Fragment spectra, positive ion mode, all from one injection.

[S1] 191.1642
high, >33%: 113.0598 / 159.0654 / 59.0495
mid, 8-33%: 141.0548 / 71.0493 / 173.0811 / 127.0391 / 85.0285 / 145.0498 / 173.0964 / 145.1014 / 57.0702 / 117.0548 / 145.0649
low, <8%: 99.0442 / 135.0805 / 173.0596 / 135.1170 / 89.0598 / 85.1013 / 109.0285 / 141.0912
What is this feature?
By mass alone: 89.0598 C4H9O2+, 59.0495 C3H7O+, 57.0702 C4H9+. No formula scored well. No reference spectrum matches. RT = 545 s

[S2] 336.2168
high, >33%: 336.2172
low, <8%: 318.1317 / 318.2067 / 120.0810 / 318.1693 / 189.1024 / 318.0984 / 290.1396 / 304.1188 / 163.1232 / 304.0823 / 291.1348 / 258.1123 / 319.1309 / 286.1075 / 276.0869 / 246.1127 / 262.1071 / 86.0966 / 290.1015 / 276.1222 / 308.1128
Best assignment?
Mass differences fit H2O to 318.2067. Best ion formula, uncertain: C19H30NO4+. This scan alone may not settle the call. RT = 545 s

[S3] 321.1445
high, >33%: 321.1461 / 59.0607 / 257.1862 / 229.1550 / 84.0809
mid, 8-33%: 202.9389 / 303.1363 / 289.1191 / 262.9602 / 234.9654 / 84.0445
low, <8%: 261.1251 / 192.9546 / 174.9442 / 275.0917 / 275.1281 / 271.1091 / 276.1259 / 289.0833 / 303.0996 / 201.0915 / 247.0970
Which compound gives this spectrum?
Mass differences fit CH4O to 289.1191. Best ion formula, uncertain: C16H21N2O5+. The call may need more than this one scan. RT = 546 s

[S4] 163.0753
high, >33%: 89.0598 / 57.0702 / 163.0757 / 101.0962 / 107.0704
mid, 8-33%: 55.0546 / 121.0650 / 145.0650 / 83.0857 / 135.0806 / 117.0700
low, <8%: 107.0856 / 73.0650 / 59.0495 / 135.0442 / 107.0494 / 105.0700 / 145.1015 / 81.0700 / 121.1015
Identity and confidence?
Mass differences fit H2O to 145.0650, C2H2O to 121.0650. Ion formula C10H11O2+; adduct and structure open. RT = 546 s

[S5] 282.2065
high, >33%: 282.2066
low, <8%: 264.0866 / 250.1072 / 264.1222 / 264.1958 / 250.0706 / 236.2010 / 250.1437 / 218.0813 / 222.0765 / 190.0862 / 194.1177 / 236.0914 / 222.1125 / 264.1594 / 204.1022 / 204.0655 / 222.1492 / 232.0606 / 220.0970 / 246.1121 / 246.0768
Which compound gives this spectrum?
Mass differences fit H2O to 264.1958, CH2O2 to 236.2010. Best ion formula, uncertain: C16H28NO3+. The call may need more than this one scan. RT = 546 s

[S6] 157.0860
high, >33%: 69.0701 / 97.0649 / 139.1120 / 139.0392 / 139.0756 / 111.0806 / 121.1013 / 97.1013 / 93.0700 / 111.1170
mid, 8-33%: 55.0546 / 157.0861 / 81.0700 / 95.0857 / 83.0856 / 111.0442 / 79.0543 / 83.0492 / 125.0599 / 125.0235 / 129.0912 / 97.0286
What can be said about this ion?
Mass differences fit H2O to 139.0756, CH2O2 to 111.0806, C2H4O2 to 97.0649, CH2O2 + H2O to 93.0700. Ion C8H13O3+, likely [M+H]+ of C8H12O3; structure open. (p = 0.75). RT = 547 s

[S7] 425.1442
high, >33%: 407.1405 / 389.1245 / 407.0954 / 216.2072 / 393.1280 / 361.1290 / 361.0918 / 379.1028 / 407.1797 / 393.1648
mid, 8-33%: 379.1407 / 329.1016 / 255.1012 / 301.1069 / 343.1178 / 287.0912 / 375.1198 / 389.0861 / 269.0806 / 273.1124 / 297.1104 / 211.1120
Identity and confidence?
Mass differences fit 2 H2O to 389.1245, C2H6O to 379.1028, CH2O2 + H2O to 361.1290. No formula scored well. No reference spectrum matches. RT = 547 s

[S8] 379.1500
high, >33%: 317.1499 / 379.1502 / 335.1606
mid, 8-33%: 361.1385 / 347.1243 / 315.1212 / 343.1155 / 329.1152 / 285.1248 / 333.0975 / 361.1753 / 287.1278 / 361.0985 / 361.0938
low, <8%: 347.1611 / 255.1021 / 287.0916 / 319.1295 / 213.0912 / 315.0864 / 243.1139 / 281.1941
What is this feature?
Mass differences fit H2O to 361.1385, CH4O to 347.1243, CO2 to 335.1606. Best ion formula, uncertain: C18H23N2O7+. The call may need more than this one scan. (p = 0.56). RT = 547 s

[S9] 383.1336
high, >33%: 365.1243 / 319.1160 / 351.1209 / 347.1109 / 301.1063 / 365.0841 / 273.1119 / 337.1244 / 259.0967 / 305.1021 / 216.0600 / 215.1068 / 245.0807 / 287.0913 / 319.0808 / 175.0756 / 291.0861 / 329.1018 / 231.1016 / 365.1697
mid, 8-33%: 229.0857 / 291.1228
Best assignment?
Mass differences fit H2O to 365.1243, 3 H2O to 329.1018. Best ion formula, uncertain: C18H23O9+. (p = 0.82). RT = 548 s

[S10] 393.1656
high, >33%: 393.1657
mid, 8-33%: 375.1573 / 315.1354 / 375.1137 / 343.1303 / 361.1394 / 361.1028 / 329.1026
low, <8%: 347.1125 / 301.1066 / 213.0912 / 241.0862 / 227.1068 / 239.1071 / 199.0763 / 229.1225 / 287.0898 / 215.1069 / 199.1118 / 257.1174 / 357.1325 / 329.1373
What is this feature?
Mass differences fit CH4O to 361.1394. No formula scored well. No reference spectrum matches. RT = 549 s

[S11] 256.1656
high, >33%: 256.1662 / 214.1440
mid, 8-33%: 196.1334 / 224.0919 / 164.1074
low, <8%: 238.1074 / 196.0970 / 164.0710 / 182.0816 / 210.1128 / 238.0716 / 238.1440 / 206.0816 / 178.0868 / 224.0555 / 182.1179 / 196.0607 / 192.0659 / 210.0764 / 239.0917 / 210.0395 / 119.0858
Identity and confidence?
Best ion formula, uncertain: C12H22N3O3+. (p = 0.64). RT = 549 s

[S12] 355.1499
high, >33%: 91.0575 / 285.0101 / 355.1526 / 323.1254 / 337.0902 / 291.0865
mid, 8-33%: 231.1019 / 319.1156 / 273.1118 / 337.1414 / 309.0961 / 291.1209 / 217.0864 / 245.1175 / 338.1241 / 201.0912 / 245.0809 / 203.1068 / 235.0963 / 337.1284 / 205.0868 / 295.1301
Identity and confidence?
Mass differences fit NH3 to 338.1241, C2H4O2 to 295.1301. No formula scored well. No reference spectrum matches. RT = 549 s

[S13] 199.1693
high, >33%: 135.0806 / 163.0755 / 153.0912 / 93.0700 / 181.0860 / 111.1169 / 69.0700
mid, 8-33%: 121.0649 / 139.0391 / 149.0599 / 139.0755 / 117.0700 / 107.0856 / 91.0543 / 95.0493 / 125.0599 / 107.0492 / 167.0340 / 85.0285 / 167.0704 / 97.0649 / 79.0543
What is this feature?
Ion C12H23O2+, likely [M+H]+ of C12H22O2; structure open. Much of the strong signal is not assigned to this ion. RT = 549 s

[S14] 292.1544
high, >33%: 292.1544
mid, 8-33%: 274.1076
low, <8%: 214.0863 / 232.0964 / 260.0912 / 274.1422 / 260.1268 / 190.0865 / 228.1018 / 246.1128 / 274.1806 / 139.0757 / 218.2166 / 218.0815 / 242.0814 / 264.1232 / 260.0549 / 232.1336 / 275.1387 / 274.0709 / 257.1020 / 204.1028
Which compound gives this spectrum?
Mass differences fit C2H4 to 264.1232, C2H6O to 246.1128. Best ion formula, uncertain: C16H22NO4+. This scan alone may not settle the call. RT = 550 s

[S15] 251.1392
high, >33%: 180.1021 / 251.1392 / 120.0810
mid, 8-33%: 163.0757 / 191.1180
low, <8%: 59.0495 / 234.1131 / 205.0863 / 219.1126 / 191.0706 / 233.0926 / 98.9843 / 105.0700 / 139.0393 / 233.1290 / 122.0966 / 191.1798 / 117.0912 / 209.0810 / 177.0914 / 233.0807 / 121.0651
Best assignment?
Tentatively COC(=O)C(Cc1ccccc1)NC(=O)C(C)N or a related isomer (C13H18N2O3, [M+H]+). Likely class: Carboxylic acids and derivatives. (p = 0.61). RT = 550 s.
Structure candidates for C13H18N2O3 [M+H]+, most likely first: COC(=O)C(Cc1ccccc1)NC(=O)C(C)N 0.61 | other 0.39

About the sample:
Source given for the study: environmental samples
Study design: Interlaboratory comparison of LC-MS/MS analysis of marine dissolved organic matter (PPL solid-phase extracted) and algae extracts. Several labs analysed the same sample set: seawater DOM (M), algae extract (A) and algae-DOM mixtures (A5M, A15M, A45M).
Material: algae extract 45% in marine DOM
Extract: PPL solid-phase extraction
Method: laboratory 24
Study: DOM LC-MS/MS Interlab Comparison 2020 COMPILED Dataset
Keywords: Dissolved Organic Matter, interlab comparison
